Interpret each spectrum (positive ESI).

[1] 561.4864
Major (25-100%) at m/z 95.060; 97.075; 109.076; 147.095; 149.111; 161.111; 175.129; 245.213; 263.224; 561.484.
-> Low-mass fragments fit 109.076 C6H9N2+, 95.060 C5H7N2+. Retention 6.0 min.

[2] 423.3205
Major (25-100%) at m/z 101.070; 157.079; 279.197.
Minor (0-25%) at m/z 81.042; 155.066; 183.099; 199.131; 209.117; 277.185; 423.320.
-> Unknown. Retention 6.2 min.

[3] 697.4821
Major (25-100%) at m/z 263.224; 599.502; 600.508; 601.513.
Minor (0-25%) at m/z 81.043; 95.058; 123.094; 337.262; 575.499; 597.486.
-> C39H70O8P+; most likely C39H69O8P as [M+H]+. No structure assigned. Retention 6.3 min.

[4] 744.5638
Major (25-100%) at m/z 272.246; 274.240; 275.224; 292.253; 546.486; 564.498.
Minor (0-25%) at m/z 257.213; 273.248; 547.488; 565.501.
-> Best ion formula, uncertain: C41H78NO10+. Retention 6.4 min.

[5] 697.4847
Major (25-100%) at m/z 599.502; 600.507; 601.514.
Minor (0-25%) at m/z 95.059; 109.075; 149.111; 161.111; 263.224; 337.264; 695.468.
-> C39H70O8P+; most likely C39H69O8P as [M+H]+. No structure assigned. Retention 6.4 min.

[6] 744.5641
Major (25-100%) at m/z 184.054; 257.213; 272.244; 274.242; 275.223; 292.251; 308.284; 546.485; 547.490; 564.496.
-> Best ion formula, uncertain: C41H78NO10+. Much of the strong signal is not assigned to this ion. Retention 6.4 min.

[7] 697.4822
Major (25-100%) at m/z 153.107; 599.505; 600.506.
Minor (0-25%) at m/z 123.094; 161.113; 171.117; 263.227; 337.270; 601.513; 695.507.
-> Best ion formula, uncertain: C39H70O8P+. This scan alone may not settle the call. Retention 6.5 min.

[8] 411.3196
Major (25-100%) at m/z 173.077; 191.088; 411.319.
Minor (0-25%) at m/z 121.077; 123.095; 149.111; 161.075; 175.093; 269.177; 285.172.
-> Unassigned. Retention 6.5 min.

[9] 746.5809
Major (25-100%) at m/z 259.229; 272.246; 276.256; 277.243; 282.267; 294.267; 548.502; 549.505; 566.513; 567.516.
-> A weak lead: HexCer 35:1;O4, C41H79NO10, [M+H]+. (p = 0.51). Retention 6.5 min.
Peak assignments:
- 259.229 = C18H29N+•
- 548.502 = C35H66NO3+
- 566.513 = C35H68NO4+

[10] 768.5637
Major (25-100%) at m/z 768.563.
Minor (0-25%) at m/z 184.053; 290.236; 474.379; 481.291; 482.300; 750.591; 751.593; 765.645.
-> Best ion formula, uncertain: C43H78NO10+. This scan alone may not settle the call. Retention 6.5 min.

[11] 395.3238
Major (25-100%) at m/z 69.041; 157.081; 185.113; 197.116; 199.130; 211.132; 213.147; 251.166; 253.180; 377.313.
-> Neutral losses: H2O to 377.313. Retention 6.5 min.

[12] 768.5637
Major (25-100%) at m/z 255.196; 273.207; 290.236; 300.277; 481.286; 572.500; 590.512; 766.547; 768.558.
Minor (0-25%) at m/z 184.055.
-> Best ion formula, uncertain: C43H78NO10+. This scan alone may not settle the call. Retention 6.6 min.

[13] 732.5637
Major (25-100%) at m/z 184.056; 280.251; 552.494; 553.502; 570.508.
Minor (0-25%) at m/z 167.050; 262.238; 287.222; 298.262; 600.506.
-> Best ion formula, uncertain: C40H78NO10+. This ion alone may not settle the call. Retention 6.7 min.

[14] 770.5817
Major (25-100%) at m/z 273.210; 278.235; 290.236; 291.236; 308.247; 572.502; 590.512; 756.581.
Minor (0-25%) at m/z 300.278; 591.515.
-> Unknown. Retention 6.8 min.

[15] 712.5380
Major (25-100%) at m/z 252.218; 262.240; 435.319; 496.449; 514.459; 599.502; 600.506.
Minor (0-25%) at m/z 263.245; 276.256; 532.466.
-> Best ion formula, uncertain: C40H74NO9+. This scan alone may not settle the call. Retention 6.8 min.

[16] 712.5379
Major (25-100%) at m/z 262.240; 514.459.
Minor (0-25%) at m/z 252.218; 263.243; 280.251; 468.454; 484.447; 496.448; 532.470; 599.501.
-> Best ion formula, uncertain: C40H74NO9+. This scan alone may not settle the call. Retention 6.8 min.

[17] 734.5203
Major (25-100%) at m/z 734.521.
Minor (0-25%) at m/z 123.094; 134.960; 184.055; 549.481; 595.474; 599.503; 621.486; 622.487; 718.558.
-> Best ion formula, uncertain: C40H73NNaO9+. This ion alone may not settle the call. Retention 6.8 min.

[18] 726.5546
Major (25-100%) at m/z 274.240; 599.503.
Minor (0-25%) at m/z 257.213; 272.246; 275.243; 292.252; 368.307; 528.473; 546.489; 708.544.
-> Best ion formula, uncertain: C41H76NO9+. Retention 6.9 min.

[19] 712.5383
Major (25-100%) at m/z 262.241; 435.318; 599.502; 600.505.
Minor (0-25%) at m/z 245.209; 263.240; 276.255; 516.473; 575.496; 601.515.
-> Best ion formula, uncertain: C40H74NO9+. This scan alone may not settle the call. Retention 6.9 min.

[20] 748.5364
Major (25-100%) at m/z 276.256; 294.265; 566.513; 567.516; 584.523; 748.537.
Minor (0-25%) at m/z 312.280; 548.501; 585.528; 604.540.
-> A weak lead: HexCer 35:3;O3, C41H75NO9, [M+Na]+. This ion alone may not settle the call. (p = 0.60). Retention 6.9 min.
Peak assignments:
- 584.523 = C35H70NO5+
- 748.537 = precursor

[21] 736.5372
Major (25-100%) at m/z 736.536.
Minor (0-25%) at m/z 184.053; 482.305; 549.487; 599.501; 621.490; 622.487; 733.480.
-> Best ion formula, uncertain: C40H75NNaO9+. This ion alone may not settle the call. Retention 6.9 min.

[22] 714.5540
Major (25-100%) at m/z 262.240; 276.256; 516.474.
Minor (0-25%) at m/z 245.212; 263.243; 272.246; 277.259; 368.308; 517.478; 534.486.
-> Best ion formula, uncertain: C40H76NO9+. Retention 6.9 min.

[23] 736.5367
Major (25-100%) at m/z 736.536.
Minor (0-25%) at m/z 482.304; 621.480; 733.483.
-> Best ion formula, uncertain: C40H75NNaO9+. This ion alone may not settle the call. Retention 6.9 min.

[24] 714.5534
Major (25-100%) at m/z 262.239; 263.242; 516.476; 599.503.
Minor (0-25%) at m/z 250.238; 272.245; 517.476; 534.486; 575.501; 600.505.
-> C40H76NO9+; most likely C40H75NO9 as [M+H]+. No structure assigned. (p = 0.77). Retention 6.9 min.
Peak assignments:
- 262.239 = C14H32NO3+
- 516.476 = C34H62NO2+
- 517.476 = C38H61+
- 534.486 = C34H64NO3+
- 575.501 = C37H67O4+
- 599.503 = C39H67O4+

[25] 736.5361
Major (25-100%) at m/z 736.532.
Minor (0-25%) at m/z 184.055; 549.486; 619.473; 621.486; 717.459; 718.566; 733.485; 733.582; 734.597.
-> Best ion formula, uncertain: C40H75NNaO9+. This ion alone may not settle the call. Retention 6.9 min.

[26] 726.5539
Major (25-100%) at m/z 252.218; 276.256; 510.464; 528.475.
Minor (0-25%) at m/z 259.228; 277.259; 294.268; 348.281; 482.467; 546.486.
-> Best ion formula, uncertain: C41H76NO9+. Retention 7.0 min.

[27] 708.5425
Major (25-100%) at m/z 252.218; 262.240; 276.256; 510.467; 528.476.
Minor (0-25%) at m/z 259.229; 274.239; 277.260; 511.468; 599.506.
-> Best ion formula, uncertain: C41H74NO8+. This ion alone may not settle the call. Retention 7.0 min.

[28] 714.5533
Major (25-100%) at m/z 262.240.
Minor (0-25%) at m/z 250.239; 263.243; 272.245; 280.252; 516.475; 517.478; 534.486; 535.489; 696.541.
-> Best ion formula, uncertain: C40H76NO9+. Retention 7.0 min.

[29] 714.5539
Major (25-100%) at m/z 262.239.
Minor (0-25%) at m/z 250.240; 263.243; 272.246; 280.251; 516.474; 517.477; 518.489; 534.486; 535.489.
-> Best ion formula, uncertain: C40H76NO9+. Retention 7.0 min.

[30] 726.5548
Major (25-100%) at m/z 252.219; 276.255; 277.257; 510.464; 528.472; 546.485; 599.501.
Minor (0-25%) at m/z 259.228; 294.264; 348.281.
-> Best ion formula, uncertain: C41H76NO9+. (p = 0.54). Retention 7.0 min.
Peak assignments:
- 259.228 = C15H31O3+
- 348.281 = C26H36+•
- 599.501 = C39H67O4+

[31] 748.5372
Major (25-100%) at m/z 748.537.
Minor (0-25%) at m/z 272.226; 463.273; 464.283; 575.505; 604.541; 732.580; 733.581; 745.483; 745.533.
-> No annotation. Retention 7.0 min.

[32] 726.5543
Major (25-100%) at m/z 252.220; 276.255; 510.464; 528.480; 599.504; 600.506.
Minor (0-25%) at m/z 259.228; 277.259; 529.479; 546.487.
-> Neutral losses: C6H12O6 to 546.487. Retention 7.0 min.

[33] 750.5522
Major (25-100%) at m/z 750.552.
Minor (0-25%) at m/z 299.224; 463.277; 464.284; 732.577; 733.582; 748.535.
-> C41H77NNaO9+; most likely C41H77NO9 as [M+Na]+. No structure assigned. This scan alone may not settle the call. (p = 0.83). Retention 7.1 min.
Peak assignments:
- 299.224 = C20H29NO+•
- 750.552 = precursor

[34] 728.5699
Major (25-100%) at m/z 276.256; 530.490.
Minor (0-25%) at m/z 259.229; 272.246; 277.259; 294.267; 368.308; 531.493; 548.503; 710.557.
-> Best ion formula, uncertain: C41H78NO9+. This scan alone may not settle the call. Retention 7.1 min.

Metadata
Organism listed for the study: Several mushrooms species
MS platform: impact HD
Material: mushroom fruiting body tissue
Setting: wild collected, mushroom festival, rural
Extract: methanol
Title: Mount Pisgah Mushrooms 2019 Samples
Tags: Mushrooms, Mount Pisgah
